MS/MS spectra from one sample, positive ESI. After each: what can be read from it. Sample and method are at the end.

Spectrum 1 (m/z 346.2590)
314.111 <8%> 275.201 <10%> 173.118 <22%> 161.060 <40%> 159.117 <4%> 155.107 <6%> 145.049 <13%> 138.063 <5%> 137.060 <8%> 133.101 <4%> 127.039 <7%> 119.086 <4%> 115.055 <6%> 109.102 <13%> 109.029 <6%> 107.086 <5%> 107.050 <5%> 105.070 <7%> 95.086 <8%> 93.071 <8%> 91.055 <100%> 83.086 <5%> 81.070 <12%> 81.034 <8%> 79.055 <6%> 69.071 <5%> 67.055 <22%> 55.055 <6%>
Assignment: Ion formula probably C18H36NO5+. (p = 0.77). Collision energy 27.5.

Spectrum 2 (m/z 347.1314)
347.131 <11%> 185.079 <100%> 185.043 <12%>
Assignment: Losses from the precursor: C6H10O5 to 185.079. Ion formula probably C13H24NaO9+. (p = 0.68). Collision energy 27.5.

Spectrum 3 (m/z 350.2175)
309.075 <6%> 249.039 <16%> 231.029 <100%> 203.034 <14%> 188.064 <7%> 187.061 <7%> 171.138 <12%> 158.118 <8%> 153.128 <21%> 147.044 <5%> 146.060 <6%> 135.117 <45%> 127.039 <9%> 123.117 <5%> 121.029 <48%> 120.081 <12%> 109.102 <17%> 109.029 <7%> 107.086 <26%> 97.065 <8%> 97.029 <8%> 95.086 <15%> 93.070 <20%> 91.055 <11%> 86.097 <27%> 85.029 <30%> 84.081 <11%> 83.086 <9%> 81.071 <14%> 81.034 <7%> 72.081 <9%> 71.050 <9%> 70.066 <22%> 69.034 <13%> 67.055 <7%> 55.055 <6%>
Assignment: Ion formula probably C16H32NO7+. (p = 0.89). Collision energy 27.5.

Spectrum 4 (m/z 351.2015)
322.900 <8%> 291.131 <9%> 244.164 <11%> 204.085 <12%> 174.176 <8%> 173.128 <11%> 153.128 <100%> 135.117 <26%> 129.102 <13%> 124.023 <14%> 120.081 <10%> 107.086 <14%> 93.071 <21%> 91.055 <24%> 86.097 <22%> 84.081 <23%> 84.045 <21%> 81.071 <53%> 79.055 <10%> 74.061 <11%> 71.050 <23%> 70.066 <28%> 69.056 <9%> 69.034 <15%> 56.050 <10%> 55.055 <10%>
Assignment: Low-mass fragments fit 153.128 C10H17O+, 135.117 C10H15+, 70.066 C4H8N+. Often a marker: 70.066 (proline immonium); isomers are possible. No formula scored well. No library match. Collision energy 27.5.

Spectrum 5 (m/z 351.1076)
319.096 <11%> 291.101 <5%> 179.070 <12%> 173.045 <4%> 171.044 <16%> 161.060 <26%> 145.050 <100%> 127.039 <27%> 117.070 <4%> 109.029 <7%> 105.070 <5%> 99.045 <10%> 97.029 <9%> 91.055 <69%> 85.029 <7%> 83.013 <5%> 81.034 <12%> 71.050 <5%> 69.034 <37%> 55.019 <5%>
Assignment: Losses from the precursor: C6H12O6 to 171.044. Ion C17H19O8+, likely [M+H]+ of C17H18O8; structure open. (p = 0.80). Collision energy 27.5.

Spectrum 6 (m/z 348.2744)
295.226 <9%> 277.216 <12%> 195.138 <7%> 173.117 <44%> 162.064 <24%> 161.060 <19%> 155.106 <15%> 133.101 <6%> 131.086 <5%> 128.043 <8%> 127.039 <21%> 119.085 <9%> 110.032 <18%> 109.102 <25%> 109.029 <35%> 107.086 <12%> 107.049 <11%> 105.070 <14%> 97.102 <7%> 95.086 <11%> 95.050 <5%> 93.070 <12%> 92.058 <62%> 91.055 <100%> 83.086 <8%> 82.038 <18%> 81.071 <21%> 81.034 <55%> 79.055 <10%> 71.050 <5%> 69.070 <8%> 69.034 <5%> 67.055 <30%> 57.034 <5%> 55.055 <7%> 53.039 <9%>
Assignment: Ion formula probably C18H38NO5+. The call may need more than this one scan. (p = 0.52). Collision energy 27.5.

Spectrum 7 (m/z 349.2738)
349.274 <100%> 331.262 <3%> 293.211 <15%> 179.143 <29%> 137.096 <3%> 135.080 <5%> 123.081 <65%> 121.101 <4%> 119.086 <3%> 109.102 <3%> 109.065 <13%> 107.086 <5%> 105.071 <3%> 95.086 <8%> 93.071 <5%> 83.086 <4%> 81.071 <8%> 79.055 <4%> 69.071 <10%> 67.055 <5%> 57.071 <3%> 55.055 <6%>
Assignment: Losses from the precursor: C4H8 to 293.211. Tentatively 12,15-Epoxy-13,14-dimethyleicosa-10,12,14-trienoic acid, CCCCCc1oc(C=CCCCCCCCCC(=O)O)c(C)c1C or a related isomer (C22H36O3, [M+H]+). (p = 0.54). Collision energy 27.5.
Possible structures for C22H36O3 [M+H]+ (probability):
  12,15-Epoxy-13,14-dimethyleicosa-10,12,14-trienoic acid, CCCCCc1oc(C=CCCCCCCCCC(=O)O)c(C)c1C: 54%
  none of these: 46%

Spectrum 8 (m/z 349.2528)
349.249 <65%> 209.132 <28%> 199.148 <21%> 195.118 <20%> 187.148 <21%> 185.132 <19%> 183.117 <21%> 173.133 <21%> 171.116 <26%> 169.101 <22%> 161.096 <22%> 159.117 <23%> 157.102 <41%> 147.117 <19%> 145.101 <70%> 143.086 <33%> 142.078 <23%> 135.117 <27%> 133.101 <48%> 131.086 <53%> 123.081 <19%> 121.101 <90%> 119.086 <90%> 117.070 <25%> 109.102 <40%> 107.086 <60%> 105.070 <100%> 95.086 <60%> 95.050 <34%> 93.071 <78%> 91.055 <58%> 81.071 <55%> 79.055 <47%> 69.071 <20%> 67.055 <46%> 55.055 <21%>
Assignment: Low-mass fragments fit 121.101 C9H13+, 119.086 C9H11+, 105.070 C8H9+. Tentative formulas, best first: C25H33O+ (78% of fragment height). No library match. Collision energy 27.5.

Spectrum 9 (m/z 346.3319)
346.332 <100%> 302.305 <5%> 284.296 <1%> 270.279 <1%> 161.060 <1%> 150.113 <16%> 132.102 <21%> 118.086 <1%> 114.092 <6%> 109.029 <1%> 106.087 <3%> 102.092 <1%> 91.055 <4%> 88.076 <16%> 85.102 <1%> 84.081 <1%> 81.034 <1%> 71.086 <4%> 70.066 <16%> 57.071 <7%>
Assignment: Tentatively tris(2-hydroxyethyl)-tetradecylazanium, CCCCCCCCCCCCCC[N+](CCO)(CCO)CCO or a related isomer (C20H44NO3, [M]+). (p = 0.53). Collision energy 27.5.
Possible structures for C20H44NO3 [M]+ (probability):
  tris(2-hydroxyethyl)-tetradecylazanium, CCCCCCCCCCCCCC[N+](CCO)(CCO)CCO: 53%
  none of these: 47%

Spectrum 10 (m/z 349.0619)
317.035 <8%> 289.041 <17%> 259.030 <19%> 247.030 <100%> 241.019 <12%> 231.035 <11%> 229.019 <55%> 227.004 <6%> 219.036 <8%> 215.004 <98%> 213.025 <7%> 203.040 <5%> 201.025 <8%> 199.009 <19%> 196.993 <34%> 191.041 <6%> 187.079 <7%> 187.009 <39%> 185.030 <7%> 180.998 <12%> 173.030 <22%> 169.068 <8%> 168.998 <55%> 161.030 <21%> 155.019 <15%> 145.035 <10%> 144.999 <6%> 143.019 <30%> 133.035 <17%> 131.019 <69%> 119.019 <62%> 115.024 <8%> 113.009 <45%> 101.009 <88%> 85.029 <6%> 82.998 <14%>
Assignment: Losses from the precursor: C2H4O2 to 289.041, C6H10O5 to 187.009, C6H8O6 to 173.030, C6H12O6 to 168.998. Low-mass fragments fit 85.029 C4H5O2+. No formula scored well. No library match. Collision energy 27.5.

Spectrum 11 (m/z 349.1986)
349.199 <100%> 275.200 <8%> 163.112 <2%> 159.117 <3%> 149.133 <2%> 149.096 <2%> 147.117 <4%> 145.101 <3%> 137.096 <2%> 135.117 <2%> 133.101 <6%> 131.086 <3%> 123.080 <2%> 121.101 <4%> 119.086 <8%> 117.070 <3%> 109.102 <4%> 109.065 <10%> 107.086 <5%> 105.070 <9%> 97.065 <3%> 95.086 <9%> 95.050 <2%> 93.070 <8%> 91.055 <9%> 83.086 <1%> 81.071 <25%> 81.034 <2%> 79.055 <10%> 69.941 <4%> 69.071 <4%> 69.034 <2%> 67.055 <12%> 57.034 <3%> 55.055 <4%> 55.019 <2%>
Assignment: Ion formula probably C18H30NaO5+. (p = 0.54). Collision energy 27.5.

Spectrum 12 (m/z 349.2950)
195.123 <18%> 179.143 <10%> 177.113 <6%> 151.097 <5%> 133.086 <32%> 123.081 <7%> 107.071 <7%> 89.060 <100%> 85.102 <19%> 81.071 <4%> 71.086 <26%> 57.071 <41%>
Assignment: Likely 2-[2-[2-(2-undecoxyethoxy)ethoxy]ethoxy]ethanol, CCCCCCCCCCCOCCOCCOCCOCCO or a close isomer (C19H40O5, [M+H]+). (p = 0.71). Collision energy 27.5.
Possible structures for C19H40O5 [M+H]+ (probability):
  2-[2-[2-(2-undecoxyethoxy)ethoxy]ethoxy]ethanol, CCCCCCCCCCCOCCOCCOCCOCCO: 71%
  none of these: 29%

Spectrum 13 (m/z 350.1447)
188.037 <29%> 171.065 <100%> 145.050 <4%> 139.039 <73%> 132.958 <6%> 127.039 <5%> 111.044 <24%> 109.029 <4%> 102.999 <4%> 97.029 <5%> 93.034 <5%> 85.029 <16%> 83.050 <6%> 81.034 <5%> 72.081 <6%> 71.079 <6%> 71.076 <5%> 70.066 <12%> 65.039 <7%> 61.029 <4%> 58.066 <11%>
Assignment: Tentatively COc1ccc(O)c(OC2OC(CO)C(O)C(O)C2O)c1OC or a related isomer (C14H20O9, [M+NH4]+). (p = 0.50). Collision energy 27.5.
Possible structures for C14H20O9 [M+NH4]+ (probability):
  Koaburaside, COc1cc(OC2OC(CO)C(O)C(O)C2O)cc(OC)c1O: 23%
  Leonuriside A, COc1cc(O)cc(OC)c1OC1OC(CO)C(O)C(O)C1O: 10%
  COc1ccc(O)c(OC2OC(CO)C(O)C(O)C2O)c1OC: 5%
  none of these: 62%

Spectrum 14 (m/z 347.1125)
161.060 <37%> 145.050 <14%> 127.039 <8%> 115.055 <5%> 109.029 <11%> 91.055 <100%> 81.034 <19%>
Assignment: Ion formula probably C18H19O7+. (p = 0.58). Collision energy 27.5.

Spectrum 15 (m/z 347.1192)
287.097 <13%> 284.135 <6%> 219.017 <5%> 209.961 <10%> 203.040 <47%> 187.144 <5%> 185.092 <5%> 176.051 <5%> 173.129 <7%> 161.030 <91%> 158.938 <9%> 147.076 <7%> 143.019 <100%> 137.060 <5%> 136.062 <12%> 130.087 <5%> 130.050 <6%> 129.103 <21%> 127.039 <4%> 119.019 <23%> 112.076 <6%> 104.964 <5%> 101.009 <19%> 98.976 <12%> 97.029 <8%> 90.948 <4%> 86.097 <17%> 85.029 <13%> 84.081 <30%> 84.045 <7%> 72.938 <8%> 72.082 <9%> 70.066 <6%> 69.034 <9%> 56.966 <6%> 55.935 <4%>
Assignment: Low-mass fragments fit 129.103 C6H13N2O+, 86.097 C5H12N+, 84.081 C5H10N+. Often a marker: 86.097 (leucine or isoleucine immonium), 84.081 (lysine or pipecolate immonium); isomers are possible. No formula scored well. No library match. Collision energy 27.5.

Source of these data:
Organism listed for the study: Arundina graminifolia
Mass spectrometer: Q Exactive
Title: Reference metabolome of Arundina graminifolia, several tissues, redundant spectra removed
